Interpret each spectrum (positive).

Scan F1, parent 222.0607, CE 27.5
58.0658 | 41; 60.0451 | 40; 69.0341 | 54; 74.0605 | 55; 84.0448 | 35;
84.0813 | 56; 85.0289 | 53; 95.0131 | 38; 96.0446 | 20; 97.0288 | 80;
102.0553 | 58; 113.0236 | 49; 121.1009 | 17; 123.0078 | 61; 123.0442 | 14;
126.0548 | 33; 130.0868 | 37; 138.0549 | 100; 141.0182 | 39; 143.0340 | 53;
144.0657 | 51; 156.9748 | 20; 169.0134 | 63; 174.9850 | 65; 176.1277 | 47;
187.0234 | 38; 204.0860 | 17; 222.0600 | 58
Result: Neutral losses: H2O + NH3 to 187.0234. Fragment formulas: 169.0134 C7H5O5+, 102.0553 C4H8NO2+, 97.0288 C5H5O2+. Best ion formula, uncertain: C7H12NO7+. Estimated probability 0.57.

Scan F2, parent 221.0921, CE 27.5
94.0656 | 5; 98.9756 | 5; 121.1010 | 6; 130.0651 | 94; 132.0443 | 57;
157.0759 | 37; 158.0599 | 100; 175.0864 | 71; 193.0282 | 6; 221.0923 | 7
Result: Neutral losses: CH2O2 to 175.0864, CH2O2 + H2O to 157.0759. Main product ions: 175.0864 C10H11N2O+, 158.0599 C10H8NO+, 132.0443 C8H6NO+, 130.0651 C9H8N+. [M+H]+ of C11H12N2O3; best candidate, uncertain: Oxindolylalanine, NC(CC1C(=O)Nc2ccccc21)C(=O)O. Estimated probability 0.62.
Structure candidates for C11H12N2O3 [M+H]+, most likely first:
Oxindolylalanine, NC(CC1C(=O)Nc2ccccc21)C(=O)O: 0.62
O=C(O)C1CC2c3ccccc3NOC2N1: 0.04
2-(3-amino-2-oxo-3,4-dihydro-1H-quinolin-4-yl)acetic acid, NC1C(=O)Nc2ccccc2C1CC(=O)O: 0.04
O=C(O)C1CC2(O)c3ccccc3NC2N1: 0.03
not listed: 0.27

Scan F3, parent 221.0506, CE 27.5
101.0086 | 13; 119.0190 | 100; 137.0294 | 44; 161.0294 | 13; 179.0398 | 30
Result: Neutral losses: C2H2O to 179.0398, C2H4O2 to 161.0294.

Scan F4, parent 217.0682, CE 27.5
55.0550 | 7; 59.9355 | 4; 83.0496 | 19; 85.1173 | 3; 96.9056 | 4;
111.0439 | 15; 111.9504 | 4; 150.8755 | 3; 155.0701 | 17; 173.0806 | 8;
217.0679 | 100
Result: Best ion formula, uncertain: C7H14NaO6+. This spectrum alone may not be enough to confirm it.

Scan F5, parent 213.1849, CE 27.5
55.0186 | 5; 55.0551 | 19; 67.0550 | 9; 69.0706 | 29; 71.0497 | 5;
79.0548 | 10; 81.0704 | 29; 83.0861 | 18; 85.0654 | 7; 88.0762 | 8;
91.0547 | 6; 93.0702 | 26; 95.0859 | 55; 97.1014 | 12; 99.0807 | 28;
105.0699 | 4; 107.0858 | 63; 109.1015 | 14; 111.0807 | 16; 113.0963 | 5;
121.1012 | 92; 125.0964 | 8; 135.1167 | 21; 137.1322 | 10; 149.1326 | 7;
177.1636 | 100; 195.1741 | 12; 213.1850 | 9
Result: Neutral losses: H2O to 195.1741, 2 H2O to 177.1636. Assigned ions: 177.1636 C13H21+, 107.0858 C8H11+. Likely formula C13H24O2 ([M+H]+, ion C13H25O2+). Estimated probability 0.89.

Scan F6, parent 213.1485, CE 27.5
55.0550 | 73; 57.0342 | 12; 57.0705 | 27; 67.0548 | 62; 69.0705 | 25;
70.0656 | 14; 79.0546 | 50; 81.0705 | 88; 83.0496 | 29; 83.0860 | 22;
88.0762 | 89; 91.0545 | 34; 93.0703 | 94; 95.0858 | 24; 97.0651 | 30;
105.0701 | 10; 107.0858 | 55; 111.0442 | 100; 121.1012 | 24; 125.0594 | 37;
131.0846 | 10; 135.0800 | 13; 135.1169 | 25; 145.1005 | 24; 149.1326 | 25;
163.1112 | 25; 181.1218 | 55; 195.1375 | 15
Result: Neutral losses: H2O to 195.1375, CH4O to 181.1218, CH2O2 + H2O to 149.1326. Fragments with one fitting formula: 111.0442 C6H7O2+, 93.0703 C7H9+, 81.0705 C6H9+.

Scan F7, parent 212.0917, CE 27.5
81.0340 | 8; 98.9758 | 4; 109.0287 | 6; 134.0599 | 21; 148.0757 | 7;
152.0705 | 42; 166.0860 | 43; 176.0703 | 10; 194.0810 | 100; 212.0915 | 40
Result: Neutral losses: H2O to 194.0810, 2 H2O to 176.0703, CH2O2 to 166.0860, C2H4O2 to 152.0705. Fragments: 194.0810 C10H12NO3+, 166.0860 C9H12NO2+. [M+H]+ of C10H13NO4; best candidate, uncertain: Cc1ncc(CCC(=O)O)c(CO)c1O. Estimated probability 0.58.
Structure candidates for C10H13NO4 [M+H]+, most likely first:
Cc1ncc(CCC(=O)O)c(CO)c1O: 0.58
Cc1ncc(CO)c(CCC(=O)O)c1O: 0.09
3-[4-(2-carboxyethyl)-1H-pyrrol-3-yl]propanoic acid, O=C(O)CCc1c[nH]cc1CCC(=O)O: 0.05
not listed: 0.28

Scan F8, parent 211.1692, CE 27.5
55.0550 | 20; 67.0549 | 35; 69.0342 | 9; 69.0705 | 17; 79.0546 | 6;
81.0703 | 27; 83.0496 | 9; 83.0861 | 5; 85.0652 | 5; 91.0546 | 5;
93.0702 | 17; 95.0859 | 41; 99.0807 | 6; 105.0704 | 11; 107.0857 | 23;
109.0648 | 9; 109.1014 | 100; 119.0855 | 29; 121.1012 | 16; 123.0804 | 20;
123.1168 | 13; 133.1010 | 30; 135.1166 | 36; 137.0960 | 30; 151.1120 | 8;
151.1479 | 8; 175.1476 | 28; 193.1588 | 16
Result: Neutral losses: H2O to 193.1588, 2 H2O to 175.1476. Main product ions: 109.1014 C8H13+, 95.0859 C7H11+. Likely formula C13H22O2 ([M+H]+, ion C13H23O2+). Estimated probability 0.83.

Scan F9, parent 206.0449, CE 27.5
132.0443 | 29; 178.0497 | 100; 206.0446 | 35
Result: Neutral losses: CO to 178.0497, C2H2O3 to 132.0443. Assigned ions: 178.0497 C9H8NO3+, 132.0443 C8H6NO+. Likely xanthurenic acid, O=C(O)c1cc(O)c2cccc(O)c2n1 (C10H7NO4, [M+H]+). Likely class: Quinolines and derivatives. Estimated probability 0.72.
Structure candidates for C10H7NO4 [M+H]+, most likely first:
xanthurenic acid, O=C(O)c1cc(O)c2cccc(O)c2n1: 0.72
6-hydroxykynurenic acid, O=C(O)c1cc(=O)c2cc(O)ccc2[nH]1: 0.04
not listed: 0.24

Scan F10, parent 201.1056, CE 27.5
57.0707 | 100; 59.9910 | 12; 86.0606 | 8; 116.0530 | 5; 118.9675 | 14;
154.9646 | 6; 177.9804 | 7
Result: Assigned ions: 116.0530 C5H10NS+, 86.0606 C4H8NO+, 59.9910 CH2NS+, 57.0707 C4H9+. Likely formula C9H16N2OS ([M+H]+, ion C9H17N2OS+). Estimated probability 0.71.

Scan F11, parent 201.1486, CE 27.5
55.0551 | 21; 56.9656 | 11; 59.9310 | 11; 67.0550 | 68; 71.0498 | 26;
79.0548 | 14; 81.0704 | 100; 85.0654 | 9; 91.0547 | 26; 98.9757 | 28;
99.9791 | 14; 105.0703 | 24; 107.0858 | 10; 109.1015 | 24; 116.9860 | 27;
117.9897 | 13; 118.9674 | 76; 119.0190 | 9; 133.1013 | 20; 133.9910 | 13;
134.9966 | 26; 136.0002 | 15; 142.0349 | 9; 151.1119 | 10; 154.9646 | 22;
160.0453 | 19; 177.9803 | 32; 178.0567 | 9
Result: Best ion formula, uncertain: C11H21O3+. This spectrum alone may not be enough to confirm it. Estimated probability 0.81.

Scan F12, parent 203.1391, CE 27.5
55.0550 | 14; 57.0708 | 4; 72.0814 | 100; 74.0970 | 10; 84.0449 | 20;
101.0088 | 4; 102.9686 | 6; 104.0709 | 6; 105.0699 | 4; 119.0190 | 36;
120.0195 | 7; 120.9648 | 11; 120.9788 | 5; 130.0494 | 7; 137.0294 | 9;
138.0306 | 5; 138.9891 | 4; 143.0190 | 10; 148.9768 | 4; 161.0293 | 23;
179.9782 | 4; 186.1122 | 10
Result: Neutral losses: C5H7NO3 to 74.0970. Fragment formulas: 84.0449 C4H6NO+, 74.0970 C4H12N+, 72.0814 C4H10N+, 55.0550 C4H7+. Likely formula C9H18N2O3 ([M+H]+, ion C9H19N2O3+). Estimated probability 0.79.

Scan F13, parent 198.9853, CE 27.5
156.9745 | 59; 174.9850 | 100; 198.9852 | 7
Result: Likely inorganic or metal-containing ion. Estimated probability 0.80.

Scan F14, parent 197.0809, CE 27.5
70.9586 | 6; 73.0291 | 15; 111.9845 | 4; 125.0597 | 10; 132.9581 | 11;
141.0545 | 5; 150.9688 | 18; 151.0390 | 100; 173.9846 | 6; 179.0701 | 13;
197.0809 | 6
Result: Neutral losses: H2O to 179.0701, C2H6O to 151.0390. Fragment formulas: 179.0701 C10H11O3+, 151.0390 C8H7O3+, 73.0291 C3H5O2+. [M+H]+ of C10H12O4; best candidate, uncertain: beta-Hydroxypropiovanillone, COc1cc(C(=O)CCO)ccc1O. Likely class: Organooxygen compounds. Estimated probability 0.62.
Structure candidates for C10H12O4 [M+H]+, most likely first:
beta-Hydroxypropiovanillone, COc1cc(C(=O)CCO)ccc1O: 0.62
not listed: 0.38

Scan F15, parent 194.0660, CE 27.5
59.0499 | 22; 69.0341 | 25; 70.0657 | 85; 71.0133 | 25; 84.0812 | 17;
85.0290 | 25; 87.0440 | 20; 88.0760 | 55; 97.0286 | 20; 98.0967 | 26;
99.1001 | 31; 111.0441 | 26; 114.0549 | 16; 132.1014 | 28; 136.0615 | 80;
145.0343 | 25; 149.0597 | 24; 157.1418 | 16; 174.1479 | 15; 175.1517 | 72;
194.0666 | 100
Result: Peaks explained: 136.0615 C4H10NO4+, 88.0760 C4H10NO+, 70.0657 C4H8N+. Best ion formula, uncertain: C6H12NO6+. Estimated probability 0.65.
Structure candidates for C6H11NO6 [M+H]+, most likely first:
Glucuronamide, NC(=O)C1OC(O)C(O)C(O)C1O: 0.28
not listed: 0.72

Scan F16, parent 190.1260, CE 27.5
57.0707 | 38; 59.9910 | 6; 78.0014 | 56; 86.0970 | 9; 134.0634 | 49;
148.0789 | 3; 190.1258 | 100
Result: Neutral losses: C4H8 to 134.0634. Peaks explained: 134.0634 C5H12NOS+, 78.0014 CH4NOS+. Likely formula C9H19NOS ([M+H]+, ion C9H20NOS+). Estimated probability 0.87.

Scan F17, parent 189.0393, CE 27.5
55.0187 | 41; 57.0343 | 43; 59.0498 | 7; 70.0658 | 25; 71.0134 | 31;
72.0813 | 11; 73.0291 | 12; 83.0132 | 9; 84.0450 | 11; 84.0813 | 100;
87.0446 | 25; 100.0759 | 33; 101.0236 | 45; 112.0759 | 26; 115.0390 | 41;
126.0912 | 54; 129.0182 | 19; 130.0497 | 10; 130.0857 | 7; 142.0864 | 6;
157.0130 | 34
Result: Neutral losses: CH4O to 157.0130, C2H4O2 to 129.0182, C2H2O3 to 115.0390. Fragments with one fitting formula: 115.0390 C5H7O3+, 101.0236 C4H5O3+, 87.0446 C4H7O2+.

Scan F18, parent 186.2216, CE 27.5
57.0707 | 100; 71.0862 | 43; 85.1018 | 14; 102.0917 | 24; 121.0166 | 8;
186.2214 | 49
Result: Best ion formula, uncertain: C12H28N+. This spectrum alone may not be enough to confirm it. Estimated probability 0.79.

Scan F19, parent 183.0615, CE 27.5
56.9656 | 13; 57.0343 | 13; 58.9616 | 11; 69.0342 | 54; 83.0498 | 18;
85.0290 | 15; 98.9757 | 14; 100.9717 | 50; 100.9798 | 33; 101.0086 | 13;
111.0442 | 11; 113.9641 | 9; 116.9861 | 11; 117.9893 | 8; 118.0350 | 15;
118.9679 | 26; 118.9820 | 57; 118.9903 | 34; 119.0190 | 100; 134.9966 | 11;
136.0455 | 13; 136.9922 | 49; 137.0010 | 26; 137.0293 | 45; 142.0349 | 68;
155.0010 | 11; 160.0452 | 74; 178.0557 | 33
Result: Fragments with one fitting formula: 85.0290 C4H5O2+.

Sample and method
Species named by the depositors: Alsophila spinulosa
MS platform: Q Exactive
Study: Reference metabolome of Alsophila spinulosa, several tissues, redundant spectra removed
